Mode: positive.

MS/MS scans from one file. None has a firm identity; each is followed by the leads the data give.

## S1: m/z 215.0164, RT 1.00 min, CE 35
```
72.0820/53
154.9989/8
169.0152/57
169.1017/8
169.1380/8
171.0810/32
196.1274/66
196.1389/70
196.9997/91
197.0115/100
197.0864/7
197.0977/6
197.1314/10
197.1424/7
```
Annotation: Ion formula probably C6H8NaO7+. Some main peaks are unassigned, so the spectrum may be mixed.

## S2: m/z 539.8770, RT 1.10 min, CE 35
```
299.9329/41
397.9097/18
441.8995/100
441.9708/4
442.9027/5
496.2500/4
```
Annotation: Likely inorganic or metal-containing ion.

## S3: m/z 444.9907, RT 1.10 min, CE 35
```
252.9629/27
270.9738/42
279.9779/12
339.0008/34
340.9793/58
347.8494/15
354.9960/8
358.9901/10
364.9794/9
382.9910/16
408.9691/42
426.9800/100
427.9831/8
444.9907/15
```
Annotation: Likely inorganic or metal-containing ion.

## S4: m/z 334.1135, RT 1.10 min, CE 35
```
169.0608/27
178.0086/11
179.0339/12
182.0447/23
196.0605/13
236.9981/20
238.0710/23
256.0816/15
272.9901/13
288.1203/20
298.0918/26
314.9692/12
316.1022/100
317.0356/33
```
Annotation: Ion formula probably C13H20NO9+.
Possible structures (probability): 5-N-Acetyl-9-O-acetyl-2-deoxy-2,3-didehydro-neuraminic acid, CC(=O)NC1C(O)C=C(C(=O)O)OC1C(O)C(O)COC(C)=O as [M+H]+, p=0.20; N-Acetyl-9-O-acetylneuraminic acid, CC(=O)NC1C(O)CC(O)(C(=O)O)OC1C(O)C(O)COC(C)=O as [M+H-H2O]+, p=0.05; 7-O-Acetyl-N-acetylneuraminic acid, CC(=O)NC1C(O)CC(O)(C(=O)O)OC1C(OC(C)=O)C(O)CO as [M+H-H2O]+, p=0.04; none of these, p=0.71
Peak assignments: 316.1022 C13H18NO8+ loss of H2O; 298.0918 C13H16NO7+ loss of 2 H2O; 256.0816 C11H14NO6+ loss of C2H6O3; 238.0710 C11H12NO5+ loss of C2H8O4; 196.0605 C9H10NO4+ loss of C4H10O5; 182.0447 C8H8NO4+ loss of C5H12O5; 179.0339 C9H7O4+ loss of C4H13NO5

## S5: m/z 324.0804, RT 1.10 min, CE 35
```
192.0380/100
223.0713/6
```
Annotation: Ion formula probably C11H15N3NaO7+. Likely class: Pyrimidine nucleosides.
Possible structures for C11H15N3O7 [M+Na]+ (probability): CC(=O)Nc1cn(C2OC(CO)C(O)C2O)c(=O)[nH]c1=O, p=0.08; 5-Carbamoylmethyl uridine, NC(=O)Cc1cn(C2OC(CO)C(O)C2O)c(=O)[nH]c1=O, p=0.06; O=C(O)CNc1ccn(C2OC(CO)C(O)C2O)c(=O)n1 (in silico), p=0.06; none of these, p=0.80
Peak assignments: 223.0713 C10H11N2O4+ loss of CH4NNaO3; 192.0380 C6H7N3NaO3+ loss of C5H8O4

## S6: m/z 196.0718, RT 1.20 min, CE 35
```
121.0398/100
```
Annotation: Likely formula C8H9N3O3 ([M+H]+, ion C8H10N3O3+).
Possible structures for C8H9N3O3 [M+H]+ (probability): O=C(O)CNC(=O)C=Cc1cnc[nH]1 (in silico), p=0.22; none of these, p=0.78
Peak assignments: 121.0398 C6H5N2O+ loss of C2H5NO2

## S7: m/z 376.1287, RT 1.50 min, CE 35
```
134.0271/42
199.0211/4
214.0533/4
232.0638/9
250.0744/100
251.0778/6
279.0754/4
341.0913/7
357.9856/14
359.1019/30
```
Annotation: Ion formula probably C13H22N5O6S+.
Possible structures for C13H21N5O6S [M+H]+ (probability): NC(=O)c1ncn(C2OC(CSCCC(N)C(=O)O)C(O)C2O)c1N, p=0.29; none of these, p=0.71
Peak assignments: 359.1019 C13H19N4O6S+ loss of NH3; 341.0913 C13H17N4O5S+ loss of H2O + NH3; 279.0754 C8H15N4O5S+ loss of C5H7NO; 214.0533 C9H12NO3S+ loss of C4H10N4O3; 134.0271 C4H8NO2S+

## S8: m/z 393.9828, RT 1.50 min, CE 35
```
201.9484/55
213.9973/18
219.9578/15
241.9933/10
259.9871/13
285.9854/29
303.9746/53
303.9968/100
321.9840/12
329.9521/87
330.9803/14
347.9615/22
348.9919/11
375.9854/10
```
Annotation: Likely inorganic or metal-containing ion.

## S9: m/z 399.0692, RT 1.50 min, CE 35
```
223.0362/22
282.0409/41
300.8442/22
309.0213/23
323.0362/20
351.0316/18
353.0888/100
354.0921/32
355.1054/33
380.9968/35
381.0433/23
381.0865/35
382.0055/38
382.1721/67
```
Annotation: The ion is C15H20KO10+. Another ion of the same compound would help confirm this. Some main peaks are unassigned, so the spectrum may be mixed.

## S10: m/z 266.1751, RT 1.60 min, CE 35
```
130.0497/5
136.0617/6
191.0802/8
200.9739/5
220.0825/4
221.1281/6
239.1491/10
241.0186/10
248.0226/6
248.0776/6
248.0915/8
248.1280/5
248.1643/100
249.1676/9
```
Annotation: Ion formula probably C15H24NO3+.
Peak assignments: 248.1643 C15H22NO2+ loss of H2O; 130.0497 C5H8NO3+ loss of C10H16

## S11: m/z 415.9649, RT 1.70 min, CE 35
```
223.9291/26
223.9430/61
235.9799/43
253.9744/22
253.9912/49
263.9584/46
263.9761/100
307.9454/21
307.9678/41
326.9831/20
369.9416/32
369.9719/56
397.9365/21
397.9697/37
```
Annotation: Likely inorganic or metal-containing ion.

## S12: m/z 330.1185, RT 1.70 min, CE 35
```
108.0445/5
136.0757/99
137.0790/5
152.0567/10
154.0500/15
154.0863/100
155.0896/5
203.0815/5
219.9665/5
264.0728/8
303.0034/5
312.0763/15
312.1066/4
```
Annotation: Ion formula probably C14H20NO8+.
Peak assignments: 312.1066 C14H18NO7+ loss of H2O; 264.0728 C9H14NO8+ loss of C5H6; 154.0863 C8H12NO2+ loss of C6H8O6; 154.0500 C7H8NO3+ loss of C7H12O5; 152.0567 C4H10NO5+ loss of C10H10O3; 136.0757 C8H10NO+ loss of C6H10O7; 108.0445 C6H6NO+

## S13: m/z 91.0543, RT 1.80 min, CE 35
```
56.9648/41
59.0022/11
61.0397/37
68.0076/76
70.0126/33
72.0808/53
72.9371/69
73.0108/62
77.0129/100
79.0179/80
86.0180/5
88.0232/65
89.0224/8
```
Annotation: Ion formula probably C7H7+. The call may need more than this one scan.

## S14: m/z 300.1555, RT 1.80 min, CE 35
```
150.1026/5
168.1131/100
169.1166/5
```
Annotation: Likely formula C13H21N3O5 ([M+H]+, ion C13H22N3O5+).
Possible structures for C13H21N3O5 [M+H]+ (probability): CCC(=O)NCCc1cn(C2OC(CO)C(O)C2O)cn1, p=0.35; none of these, p=0.65
Peak assignments: 168.1131 C8H14N3O+ loss of C5H8O4; 150.1026 C8H12N3+ loss of C5H10O5

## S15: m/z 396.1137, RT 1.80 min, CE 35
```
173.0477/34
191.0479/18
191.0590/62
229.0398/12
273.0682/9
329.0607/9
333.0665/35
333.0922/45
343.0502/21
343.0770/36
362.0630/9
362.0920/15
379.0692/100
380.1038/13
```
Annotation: Reads as iron adduct ion (FeC17H28N2O3S+).

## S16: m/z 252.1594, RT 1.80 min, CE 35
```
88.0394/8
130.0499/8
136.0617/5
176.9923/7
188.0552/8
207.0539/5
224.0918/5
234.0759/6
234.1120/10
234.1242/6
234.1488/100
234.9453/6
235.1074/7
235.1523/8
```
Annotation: Ion formula probably C14H22NO3+.
Possible structures for C14H21NO3 [M+H]+ (probability): (2,3-dimethoxyphenyl)-piperidin-4-ylmethanol, COc1cccc(C(O)C2CCNCC2)c1OC, p=0.13; none of these, p=0.87
Peak assignments: 234.1488 C14H20NO2+ loss of H2O; 130.0499 C5H8NO3+ loss of C9H14; 88.0394 C3H6NO2+ loss of C11H16O

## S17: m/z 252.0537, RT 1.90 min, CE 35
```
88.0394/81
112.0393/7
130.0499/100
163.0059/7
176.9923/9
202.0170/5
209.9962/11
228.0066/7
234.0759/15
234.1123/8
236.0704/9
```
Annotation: Ion formula probably C8H14NO6S+. Likely class: Carboxylic acids and derivatives.
Possible structures for C8H13NO6S [M+H]+ (probability): 2-acetamido-3-(2-carboxyethylsulfinyl)propanoic acid, CC(=O)NC(CS(=O)CCC(=O)O)C(=O)O, p=0.19; N-acetyl-S-glyceroyl-cysteine, CC(=O)NC(CSC(=O)C(O)CO)C(=O)O, p=0.03; none of these, p=0.78
Peak assignments: 202.0170 C7H8NO4S+ loss of CH6O2; 163.0059 C5H7O4S+ loss of C3H7NO2; 130.0499 C5H8NO3+ loss of C3H6O3S; 112.0393 C5H6NO2+ loss of C3H8O4S; 88.0394 C3H6NO2+ loss of C5H8O4S

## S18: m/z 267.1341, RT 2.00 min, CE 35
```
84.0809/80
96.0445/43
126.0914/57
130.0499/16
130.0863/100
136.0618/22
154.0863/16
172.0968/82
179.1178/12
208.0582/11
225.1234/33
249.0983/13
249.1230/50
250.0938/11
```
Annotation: Ion formula probably C13H19N2O4+.
Peak assignments: 249.1230 C13H17N2O3+ loss of H2O; 225.1234 C11H17N2O3+ loss of C2H2O; 179.1178 C10H15N2O+ loss of C3H4O3; 172.0968 C8H14NO3+ loss of C5H5NO; 154.0863 C8H12NO2+ loss of C5H7NO2; 136.0618 C4H10NO4+ loss of C9H9N; 130.0863 C6H12NO2+ loss of C7H7NO2; 130.0499 C5H8NO3+ loss of C8H11NO; 126.0914 C7H12NO+ loss of C6H7NO3; 96.0445 C5H6NO+ loss of C8H13NO3; 84.0809 C5H10N+ loss of C8H9NO4

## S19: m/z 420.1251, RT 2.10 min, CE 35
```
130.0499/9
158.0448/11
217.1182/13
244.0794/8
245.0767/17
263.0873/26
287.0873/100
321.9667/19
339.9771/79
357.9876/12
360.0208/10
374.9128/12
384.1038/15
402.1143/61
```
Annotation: Ion formula probably C15H22N3O11+.
Peak assignments: 402.1143 C15H20N3O10+ loss of H2O; 384.1038 C15H18N3O9+ loss of 2 H2O; 287.0873 C11H15N2O7+ loss of C4H7NO4; 263.0873 C9H15N2O7+ loss of C6H7NO4; 245.0767 C9H13N2O6+ loss of C6H9NO5; 217.1182 C9H17N2O4+; 158.0448 C6H8NO4+; 130.0499 C5H8NO3+

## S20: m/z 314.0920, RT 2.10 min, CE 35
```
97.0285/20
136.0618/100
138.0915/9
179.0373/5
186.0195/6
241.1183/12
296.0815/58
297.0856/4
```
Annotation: Tentatively 5'-Deoxy-5'-(methylsulfinyl)adenosine, C[S+]([O-])CC1OC(n2cnc3c(N)ncnc32)C(O)C1O (C11H15N5O4S, [M+H]+). Likely class: 5'-deoxyribonucleosides.
Possible structures for C11H15N5O4S [M+H]+ (probability): 5'-Deoxy-5'-(methylsulfinyl)adenosine, C[S+]([O-])CC1OC(n2cnc3c(N)ncnc32)C(O)C1O, p=0.66; none of these, p=0.34
Peak assignments: 296.0815 C11H14N5O3S+ loss of H2O; 138.0915 C8H12NO+ loss of C3H4N4O3S; 97.0285 C5H5O2+

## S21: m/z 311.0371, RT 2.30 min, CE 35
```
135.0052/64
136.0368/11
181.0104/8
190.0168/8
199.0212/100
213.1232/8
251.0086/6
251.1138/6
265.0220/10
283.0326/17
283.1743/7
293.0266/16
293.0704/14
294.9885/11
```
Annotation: Ion formula probably C11H12NaO9+.
Peak assignments: 293.0266 C11H10NaO8+ loss of H2O; 199.0212 C6H8NaO6+ loss of C5H4O3; 181.0104 C6H6NaO5+ loss of C5H6O4; 135.0052 C5H4NaO3+ loss of C6H8O6

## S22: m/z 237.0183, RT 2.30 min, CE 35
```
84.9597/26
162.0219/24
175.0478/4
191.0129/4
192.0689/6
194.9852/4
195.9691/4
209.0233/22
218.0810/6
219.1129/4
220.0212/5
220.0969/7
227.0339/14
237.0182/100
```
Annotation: Reads as calcium adduct ion (CaC9H8N3ONa+).

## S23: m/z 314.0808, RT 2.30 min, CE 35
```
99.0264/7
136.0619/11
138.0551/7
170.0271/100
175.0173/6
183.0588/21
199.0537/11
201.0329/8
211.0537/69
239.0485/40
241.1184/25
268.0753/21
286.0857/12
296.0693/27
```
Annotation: Likely formula C12H15N3O5S ([M+H]+, ion C12H16N3O5S+).
Peak assignments: 296.0693 C12H14N3O4S+ loss of H2O; 286.0857 C11H16N3O4S+ loss of CO; 268.0753 C11H14N3O3S+ loss of CH2O2; 239.0485 C10H11N2O3S+ loss of C2H5NO2; 211.0537 C9H11N2O2S+ loss of C3H5NO3; 201.0329 C7H9N2O3S+ loss of C5H7NO2; 199.0537 C8H11N2O2S+ loss of C4H5NO3; 183.0588 C8H11N2OS+ loss of C4H5NO4; 175.0173 C5H7N2O3S+ loss of C7H9NO2; 170.0271 C7H8NO2S+ loss of C5H8N2O3; 138.0551 C7H8NO2+ loss of C5H8N2O3S; 136.0619 C4H10NO4+ loss of C8H6N2OS; 99.0264 C5H7S+

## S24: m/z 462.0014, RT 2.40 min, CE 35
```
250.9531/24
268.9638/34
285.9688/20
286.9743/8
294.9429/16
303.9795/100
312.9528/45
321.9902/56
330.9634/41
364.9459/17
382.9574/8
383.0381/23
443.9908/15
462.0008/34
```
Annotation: Likely inorganic or metal-containing ion.

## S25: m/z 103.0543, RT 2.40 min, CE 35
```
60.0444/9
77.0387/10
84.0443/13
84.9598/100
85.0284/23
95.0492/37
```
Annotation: Ion formula probably C8H7+. Some main peaks are unassigned, so the spectrum may be mixed.

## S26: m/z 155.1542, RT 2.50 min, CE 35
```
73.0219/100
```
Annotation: Ion formula probably C9H19N2+. This scan alone may not settle the call. Some main peaks are unassigned, so the spectrum may be mixed.

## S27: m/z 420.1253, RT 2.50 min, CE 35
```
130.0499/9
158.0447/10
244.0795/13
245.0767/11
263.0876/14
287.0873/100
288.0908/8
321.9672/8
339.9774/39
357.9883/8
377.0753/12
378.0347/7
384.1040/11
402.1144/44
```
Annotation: Ion formula probably C15H22N3O11+.
Peak assignments: 402.1144 C15H20N3O10+ loss of H2O; 384.1040 C15H18N3O9+ loss of 2 H2O; 287.0873 C11H15N2O7+ loss of C4H7NO4; 263.0876 C9H15N2O7+ loss of C6H7NO4; 245.0767 C9H13N2O6+ loss of C6H9NO5; 158.0447 C6H8NO4+; 130.0499 C5H8NO3+

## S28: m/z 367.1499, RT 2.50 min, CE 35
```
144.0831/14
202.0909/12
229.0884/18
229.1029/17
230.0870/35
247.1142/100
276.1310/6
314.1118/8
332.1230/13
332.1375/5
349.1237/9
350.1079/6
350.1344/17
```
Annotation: Ion formula probably C17H23N2O7+. The call may need more than this one scan. Some main peaks are unassigned, so the spectrum may be mixed.

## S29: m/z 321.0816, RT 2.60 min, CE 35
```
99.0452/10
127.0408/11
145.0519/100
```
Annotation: Likely formula C12H16O10 ([M+H]+, ion C12H17O10+). Some main peaks are unassigned, so the spectrum may be mixed.
